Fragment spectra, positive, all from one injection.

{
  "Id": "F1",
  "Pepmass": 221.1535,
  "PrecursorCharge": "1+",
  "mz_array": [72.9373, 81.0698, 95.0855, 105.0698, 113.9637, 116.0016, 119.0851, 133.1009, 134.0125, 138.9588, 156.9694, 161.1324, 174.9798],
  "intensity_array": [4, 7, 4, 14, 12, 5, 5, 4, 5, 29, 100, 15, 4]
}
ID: Best ion formula, uncertain: C14H21O2+. Much of the strong signal is not assigned to this ion. Retention time: 425 s.

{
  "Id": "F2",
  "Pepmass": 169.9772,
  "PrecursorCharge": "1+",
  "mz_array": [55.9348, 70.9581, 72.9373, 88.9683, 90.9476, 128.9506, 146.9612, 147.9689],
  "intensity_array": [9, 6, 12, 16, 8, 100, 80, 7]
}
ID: Likely inorganic or metal-containing ion. Retention time: 429 s.

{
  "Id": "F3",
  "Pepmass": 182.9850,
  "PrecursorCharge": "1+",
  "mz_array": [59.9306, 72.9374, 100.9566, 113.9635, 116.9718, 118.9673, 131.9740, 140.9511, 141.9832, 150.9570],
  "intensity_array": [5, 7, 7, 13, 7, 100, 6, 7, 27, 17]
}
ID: Likely inorganic or metal-containing ion. Retention time: 431 s.

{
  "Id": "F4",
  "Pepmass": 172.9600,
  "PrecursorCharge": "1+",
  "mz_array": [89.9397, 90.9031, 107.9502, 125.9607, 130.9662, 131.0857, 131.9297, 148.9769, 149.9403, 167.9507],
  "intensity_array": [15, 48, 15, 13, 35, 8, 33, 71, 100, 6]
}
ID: Likely inorganic or metal-containing ion. Retention time: 420 s.

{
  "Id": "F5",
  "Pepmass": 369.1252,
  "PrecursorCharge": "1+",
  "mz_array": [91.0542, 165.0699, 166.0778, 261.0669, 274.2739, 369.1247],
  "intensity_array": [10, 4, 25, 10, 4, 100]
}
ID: C21H22O4P+; most likely C21H21O4P as [M+H]+. No structure assigned. Retention time: 432 s.
Peaks:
- 91.0542 C7H7+
- 165.0699 C13H9+
- 166.0778 C13H10+•
- 261.0669 C14H14O3P+
- 369.1247 C21H22O4P+ precursor
Chance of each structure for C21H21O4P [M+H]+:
- Tris(4-methylphenyl) phosphate, Cc1ccc(OP(=O)(Oc2ccc(C)cc2)Oc2ccc(C)cc2)cc1: 0.30
- Tri-o-tolyl phosphate, Cc1ccccc1OP(=O)(Oc1ccccc1C)Oc1ccccc1C: 0.22
- Tri-m-Tolyl Phosphate, Cc1cccc(OP(=O)(Oc2cccc(C)c2)Oc2cccc(C)c2)c1: 0.14
- Cc1ccc(OP(=O)(Oc2cccc(C)c2)Oc2cccc(C)c2)cc1: 0.10
- (3-methylphenyl) bis(4-methylphenyl) phosphate, Cc1ccc(OP(=O)(Oc2ccc(C)cc2)Oc2cccc(C)c2)cc1: 0.05
- none of these: 0.19

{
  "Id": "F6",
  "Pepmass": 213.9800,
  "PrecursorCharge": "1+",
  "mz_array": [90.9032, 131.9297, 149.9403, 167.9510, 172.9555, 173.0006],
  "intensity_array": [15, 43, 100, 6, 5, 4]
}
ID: Likely inorganic or metal-containing ion. Retention time: 438 s.

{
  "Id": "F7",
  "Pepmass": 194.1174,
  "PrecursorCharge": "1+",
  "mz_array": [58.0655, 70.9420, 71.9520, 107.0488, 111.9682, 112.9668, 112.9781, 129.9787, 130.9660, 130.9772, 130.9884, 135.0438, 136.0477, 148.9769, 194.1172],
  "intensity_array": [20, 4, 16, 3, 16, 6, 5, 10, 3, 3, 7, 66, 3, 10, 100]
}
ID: Tentatively (4-carboxyphenyl)methyl-trimethylazanium, C[N+](C)(C)Cc1ccc(C(=O)O)cc1 (C11H16NO2, [M]+). Retention time: 432 s.
Peaks:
- 58.0655 C3H8N+
- 107.0488 C7H7O+ (C4H9NO lost)
- 135.0438 C8H7O2+ (C3H9N lost)
- 194.1172 C11H16NO2+ precursor
Chance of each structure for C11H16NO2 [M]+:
- (4-carboxyphenyl)methyl-trimethylazanium, C[N+](C)(C)Cc1ccc(C(=O)O)cc1: 0.53
- none of these: 0.47

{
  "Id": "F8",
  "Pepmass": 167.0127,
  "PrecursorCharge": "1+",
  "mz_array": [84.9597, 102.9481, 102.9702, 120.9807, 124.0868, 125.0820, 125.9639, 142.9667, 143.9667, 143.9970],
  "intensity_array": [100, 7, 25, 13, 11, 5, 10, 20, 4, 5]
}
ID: Likely inorganic or metal-containing ion. Retention time: 438 s.

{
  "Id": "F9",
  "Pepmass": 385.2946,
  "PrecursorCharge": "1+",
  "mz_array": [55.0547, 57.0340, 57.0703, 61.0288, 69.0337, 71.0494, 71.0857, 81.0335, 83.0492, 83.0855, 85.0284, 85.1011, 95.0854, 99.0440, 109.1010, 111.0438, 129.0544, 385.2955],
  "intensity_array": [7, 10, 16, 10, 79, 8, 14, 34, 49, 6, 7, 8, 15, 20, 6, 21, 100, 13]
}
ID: [M+H-H2O]+ of C22H42O6; a weak lead is Span 40, CCCCCCCCCCCCCCCC(=O)OCC(O)C1OCC(O)C1O or something close to it. Retention time: 441 s.
Peaks:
- 55.0547 C4H7+
- 57.0340 C3H5O+
- 57.0703 C4H9+
- 61.0288 C2H5O2+
- 69.0337 C4H5O+
- 71.0494 C4H7O+
- 71.0857 C5H11+
- 81.0335 C5H5O+
- 83.0492 C5H7O+
- 83.0855 C6H11+
- 85.0284 C4H5O2+
- 85.1011 C6H13+
- 95.0854 C7H11+
- 99.0440 C5H7O2+
- 109.1010 C8H13+
- 111.0438 C6H7O2+
- 129.0544 C6H9O3+
- 385.2955 C22H41O5+ precursor
Chance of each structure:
- Span 40, CCCCCCCCCCCCCCCC(=O)OCC(O)C1OCC(O)C1O as [M+H-H2O]+: 0.64
- CCCCCCCCCCCCCCCC(=O)OC1COC2C(O)COC12 as [M+H]+: 0.18
- none of these: 0.18

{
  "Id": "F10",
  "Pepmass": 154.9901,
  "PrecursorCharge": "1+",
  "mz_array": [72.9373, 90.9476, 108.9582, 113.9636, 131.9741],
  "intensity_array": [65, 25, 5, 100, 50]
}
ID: Likely inorganic or metal-containing ion. Retention time: 436 s.

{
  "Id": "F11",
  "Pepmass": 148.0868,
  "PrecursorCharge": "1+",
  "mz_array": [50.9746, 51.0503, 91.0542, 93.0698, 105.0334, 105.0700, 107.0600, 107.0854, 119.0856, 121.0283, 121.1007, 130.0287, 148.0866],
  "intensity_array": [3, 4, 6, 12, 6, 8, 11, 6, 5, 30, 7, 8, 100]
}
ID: Best ion formula, uncertain: C8H10N3+. Possibly formed in the source. Retention time: 422 s.

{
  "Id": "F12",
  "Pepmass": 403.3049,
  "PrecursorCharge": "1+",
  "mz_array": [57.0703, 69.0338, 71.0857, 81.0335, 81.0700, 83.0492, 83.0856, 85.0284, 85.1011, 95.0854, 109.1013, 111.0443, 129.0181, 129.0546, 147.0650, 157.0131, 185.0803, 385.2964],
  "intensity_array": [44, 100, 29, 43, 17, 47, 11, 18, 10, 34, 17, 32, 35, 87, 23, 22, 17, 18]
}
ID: [M+H]+ of C22H42O6; a weak lead is Span 40, CCCCCCCCCCCCCCCC(=O)OCC(O)C1OCC(O)C1O or something close to it. Retention time: 440 s.
Peaks:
- 57.0703 C4H9+
- 69.0338 C4H5O+
- 71.0857 C5H11+
- 81.0335 C5H5O+
- 81.0700 C6H9+
- 83.0492 C5H7O+
- 83.0856 C6H11+
- 85.0284 C4H5O2+
- 85.1011 C6H13+
- 95.0854 C7H11+
- 109.1013 C8H13+
- 111.0443 C6H7O2+
- 129.0181 C5H5O4+
- 129.0546 C6H9O3+
- 147.0650 C6H11O4+
- 185.0803 C9H13O4+
Chance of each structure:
- Span 40, CCCCCCCCCCCCCCCC(=O)OCC(O)C1OCC(O)C1O as [M+H]+: 0.65
- CCCCCCCCCCCCCCCC(=O)OC(C(O)CO)C(O)C(O)CO as [M+H-H2O]+: 0.07
- CCCCCCCCCCCCCCCC(=O)OC(CO)C(O)C(O)C(O)CO as [M+H-H2O]+: 0.06
- 2,3,4,5,6-pentahydroxyhexyl hexadecanoate, CCCCCCCCCCCCCCCC(=O)OCC(O)C(O)C(O)C(O)CO as [M+H-H2O]+: 0.05
- CCCCCCCCCCCCCCCC(=O)OC(CO)C1OCC(O)C1O as [M+H]+: 0.04
- none of these: 0.13

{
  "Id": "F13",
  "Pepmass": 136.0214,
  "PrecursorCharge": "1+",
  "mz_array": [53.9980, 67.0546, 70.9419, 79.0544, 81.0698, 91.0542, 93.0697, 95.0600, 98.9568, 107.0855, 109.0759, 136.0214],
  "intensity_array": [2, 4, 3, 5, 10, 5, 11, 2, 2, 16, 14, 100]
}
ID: Likely inorganic or metal-containing ion. This scan alone may not settle the call. Retention time: 425 s.

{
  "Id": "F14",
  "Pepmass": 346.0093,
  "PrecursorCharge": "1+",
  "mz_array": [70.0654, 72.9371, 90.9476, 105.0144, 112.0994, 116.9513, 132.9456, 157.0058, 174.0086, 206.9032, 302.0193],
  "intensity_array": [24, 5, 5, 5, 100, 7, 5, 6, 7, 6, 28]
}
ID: Precursor loses CO2 to 302.0193. Fragments with one fitting formula: 70.0654 C4H8N+. Often a marker: 70.0654 (proline immonium); isomers are possible. Retention time: 433 s.

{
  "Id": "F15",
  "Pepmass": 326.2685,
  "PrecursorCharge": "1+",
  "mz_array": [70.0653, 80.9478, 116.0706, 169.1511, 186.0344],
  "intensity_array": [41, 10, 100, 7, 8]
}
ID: Ion formula C19H36NO3+; adduct and structure open. Likely class: Carboxylic acids and derivatives. Retention time: 427 s.
Peaks:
- 70.0653 C4H8N+
- 116.0706 C5H10NO2+
Chance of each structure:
- Ser-C16:0, CCCCCCCCCCCCCCCC(=O)NC(CO)C(=O)O as [M+H-H2O]+: 0.30
- 1-tetradecanoylpyrrolidine-2-carboxylic acid, CCCCCCCCCCCCCC(=O)N1CCCC1C(=O)O as [M+H]+: 0.03
- none of these: 0.67

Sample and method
Species: Homo sapiens
Mass spectrometer: Q Exactive
This injection: method: C18 positive mode Q Exactive; material: blood plasma; clinical group: sleep deprivation; time: Visit2; extract: methanol-water (4:1); sampling clock time: 5:20
Study: ONR Primary - Human-Plasma
